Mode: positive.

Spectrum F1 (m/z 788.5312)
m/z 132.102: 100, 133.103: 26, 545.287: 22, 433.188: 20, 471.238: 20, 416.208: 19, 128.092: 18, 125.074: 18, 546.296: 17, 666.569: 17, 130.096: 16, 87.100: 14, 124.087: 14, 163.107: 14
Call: By mass alone: 130.096 C5H12N3O+. tR 8.6 min.

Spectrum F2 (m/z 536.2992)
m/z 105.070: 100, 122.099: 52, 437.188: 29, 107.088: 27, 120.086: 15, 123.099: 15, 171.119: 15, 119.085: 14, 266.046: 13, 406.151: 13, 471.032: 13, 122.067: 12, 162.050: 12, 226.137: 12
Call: By mass alone: 119.085 C9H11+, 105.070 C8H9+. tR 6.2 min.

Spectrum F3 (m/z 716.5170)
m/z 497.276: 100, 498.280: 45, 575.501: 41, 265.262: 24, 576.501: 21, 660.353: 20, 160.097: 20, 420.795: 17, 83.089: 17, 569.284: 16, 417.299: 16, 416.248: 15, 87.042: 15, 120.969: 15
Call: Tentative composition C39H75NO8P+. A better scan would help confirm this. Some main peaks are unassigned, so the spectrum may be mixed. tR 11.3 min.

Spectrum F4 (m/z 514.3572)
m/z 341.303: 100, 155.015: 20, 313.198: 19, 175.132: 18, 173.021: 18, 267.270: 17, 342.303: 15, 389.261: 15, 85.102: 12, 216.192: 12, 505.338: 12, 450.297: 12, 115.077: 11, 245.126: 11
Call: By mass alone: 85.102 C6H13+. tR 7.7 min.

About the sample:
Organism listed for the study: Homo sapiens
Instrument: maXis
Preparation in this study: Isolates grown on Todd Hewitt agar plates, extracted and analyzed by LC-MS on a maXis qTOF.
Material: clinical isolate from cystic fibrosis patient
Medium: Todd Hewitt agar
Dataset: CF Strains Todd Hewitt Agar
